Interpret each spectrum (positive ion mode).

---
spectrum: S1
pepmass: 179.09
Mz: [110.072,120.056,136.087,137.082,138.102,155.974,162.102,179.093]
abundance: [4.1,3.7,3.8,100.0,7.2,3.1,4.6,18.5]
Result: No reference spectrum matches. Formula: undetermined. By mass alone: 137.082 C6H9N4+. Elutes at 11.4 min.

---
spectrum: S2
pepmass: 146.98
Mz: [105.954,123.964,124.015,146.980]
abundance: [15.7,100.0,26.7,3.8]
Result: Reads as inorganic or metal-containing ion. Elutes at 11.6 min.

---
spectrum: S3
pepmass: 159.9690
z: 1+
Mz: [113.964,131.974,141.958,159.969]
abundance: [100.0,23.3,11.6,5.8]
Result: Reads as inorganic or metal-containing ion. Elutes at 11.6 min.

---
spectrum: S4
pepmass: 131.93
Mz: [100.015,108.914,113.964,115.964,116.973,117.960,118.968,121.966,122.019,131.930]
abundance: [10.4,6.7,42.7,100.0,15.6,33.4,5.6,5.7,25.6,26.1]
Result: Reads as inorganic or metal-containing ion. Elutes at 11.6 min.

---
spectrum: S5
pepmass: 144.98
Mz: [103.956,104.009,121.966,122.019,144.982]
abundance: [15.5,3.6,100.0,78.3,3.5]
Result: Reads as inorganic or metal-containing ion. A better scan would help confirm this. Elutes at 11.6 min.

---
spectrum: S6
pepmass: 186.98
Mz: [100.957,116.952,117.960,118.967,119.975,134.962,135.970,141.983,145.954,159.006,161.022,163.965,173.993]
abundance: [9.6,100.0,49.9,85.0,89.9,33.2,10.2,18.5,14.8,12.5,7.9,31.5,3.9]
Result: Reads as inorganic or metal-containing ion. Elutes at 11.5 min.

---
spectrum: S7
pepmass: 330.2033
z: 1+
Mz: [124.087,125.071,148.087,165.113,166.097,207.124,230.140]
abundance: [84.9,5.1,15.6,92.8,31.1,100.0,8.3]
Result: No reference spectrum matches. Formula: undetermined. By mass alone: 166.097 C8H12N3O+, 165.113 C8H13N4+, 125.071 C6H9N2O+, 124.087 C6H10N3+. Elutes at 11.5 min.

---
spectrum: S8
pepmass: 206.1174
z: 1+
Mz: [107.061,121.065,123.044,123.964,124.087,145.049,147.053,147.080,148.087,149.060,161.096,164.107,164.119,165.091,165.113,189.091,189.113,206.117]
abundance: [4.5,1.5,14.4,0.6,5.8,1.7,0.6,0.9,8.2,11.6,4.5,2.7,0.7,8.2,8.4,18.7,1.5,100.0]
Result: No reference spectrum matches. Formula: undetermined. By mass alone: 165.113 C8H13N4+, 165.091 C10H13O2+, 148.087 C8H10N3+, 123.044 C7H7O2+, 121.065 C8H9O+. Elutes at 11.5 min.

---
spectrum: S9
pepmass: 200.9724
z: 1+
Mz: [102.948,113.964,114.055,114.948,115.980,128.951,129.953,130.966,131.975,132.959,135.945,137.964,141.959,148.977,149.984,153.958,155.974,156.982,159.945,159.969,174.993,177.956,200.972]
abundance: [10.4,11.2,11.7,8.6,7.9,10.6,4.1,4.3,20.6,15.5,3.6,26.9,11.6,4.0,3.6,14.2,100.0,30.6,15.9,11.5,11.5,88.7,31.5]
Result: Reads as inorganic or metal-containing ion. Elutes at 11.6 min.

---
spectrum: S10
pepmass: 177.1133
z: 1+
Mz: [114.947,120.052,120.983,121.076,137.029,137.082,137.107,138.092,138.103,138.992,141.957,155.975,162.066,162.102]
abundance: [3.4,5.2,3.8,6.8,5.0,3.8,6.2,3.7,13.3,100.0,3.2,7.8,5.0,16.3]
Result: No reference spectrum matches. Formula: undetermined. By mass alone: 162.102 C9H12N3+, 121.076 C7H9N2+. Elutes at 11.5 min.

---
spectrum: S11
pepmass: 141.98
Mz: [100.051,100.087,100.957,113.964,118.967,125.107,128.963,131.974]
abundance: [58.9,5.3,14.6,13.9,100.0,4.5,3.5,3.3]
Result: Reads as inorganic or metal-containing ion. A better scan would help confirm this. Elutes at 11.4 min.

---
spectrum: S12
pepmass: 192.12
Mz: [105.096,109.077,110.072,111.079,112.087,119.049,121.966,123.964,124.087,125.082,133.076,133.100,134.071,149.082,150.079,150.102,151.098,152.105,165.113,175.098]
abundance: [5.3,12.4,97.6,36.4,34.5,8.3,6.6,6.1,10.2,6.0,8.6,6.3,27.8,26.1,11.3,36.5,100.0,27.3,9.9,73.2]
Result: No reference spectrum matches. Formula: undetermined. By mass alone: 125.082 C5H9N4+, 124.087 C6H10N3+. Elutes at 11.5 min.

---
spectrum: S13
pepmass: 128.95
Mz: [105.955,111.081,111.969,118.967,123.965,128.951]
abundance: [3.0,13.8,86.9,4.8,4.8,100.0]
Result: Reads as inorganic or metal-containing ion. Elutes at 11.6 min.

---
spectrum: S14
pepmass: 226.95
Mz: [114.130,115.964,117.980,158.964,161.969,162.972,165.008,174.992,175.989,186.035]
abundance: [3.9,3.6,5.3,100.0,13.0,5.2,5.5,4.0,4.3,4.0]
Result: Reads as inorganic or metal-containing ion. Elutes at 11.5 min.

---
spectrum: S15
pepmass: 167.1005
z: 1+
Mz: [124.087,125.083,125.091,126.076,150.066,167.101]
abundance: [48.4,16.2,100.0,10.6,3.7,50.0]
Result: Ion formula C8H12N3O+; adduct and structure open. The selected precursor is its M+1 isotope peak. Elutes at 11.5 min.

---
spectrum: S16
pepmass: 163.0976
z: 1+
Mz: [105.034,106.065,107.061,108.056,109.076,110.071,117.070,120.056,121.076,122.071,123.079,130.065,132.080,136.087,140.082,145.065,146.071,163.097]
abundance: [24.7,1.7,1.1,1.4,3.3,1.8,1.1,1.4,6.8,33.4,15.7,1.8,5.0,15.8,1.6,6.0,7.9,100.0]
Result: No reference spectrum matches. Formula: undetermined. By mass alone: 146.071 C8H8N3+, 136.087 C7H10N3+, 132.080 C9H10N+, 122.071 C6H8N3+, 121.076 C7H9N2+, 110.071 C5H8N3+, 109.076 C6H9N2+, 106.065 C7H8N+. Elutes at 11.5 min.

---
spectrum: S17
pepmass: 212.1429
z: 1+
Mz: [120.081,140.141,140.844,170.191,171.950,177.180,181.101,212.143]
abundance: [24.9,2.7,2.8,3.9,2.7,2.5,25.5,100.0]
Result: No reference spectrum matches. Formula: undetermined. By mass alone: 120.081 C8H10N+. Elutes at 11.4 min.

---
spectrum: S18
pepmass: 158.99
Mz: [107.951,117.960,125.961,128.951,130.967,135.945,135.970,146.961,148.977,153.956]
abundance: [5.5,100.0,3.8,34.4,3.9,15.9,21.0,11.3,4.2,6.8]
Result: Reads as inorganic or metal-containing ion. Elutes at 11.6 min.

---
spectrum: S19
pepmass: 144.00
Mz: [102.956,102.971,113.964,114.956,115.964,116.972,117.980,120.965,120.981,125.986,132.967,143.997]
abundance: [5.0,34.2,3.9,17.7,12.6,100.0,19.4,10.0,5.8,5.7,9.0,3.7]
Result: Reads as inorganic or metal-containing ion. Elutes at 11.6 min.

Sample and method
Listed for the study as a whole: Homo sapiens, Felis catus
Instrument: qExactive
Extract: 70% methanol swab extract
Method: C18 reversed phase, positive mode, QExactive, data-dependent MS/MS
Study: Fermentation Festival Samples GNPS
Tags: Fermentation
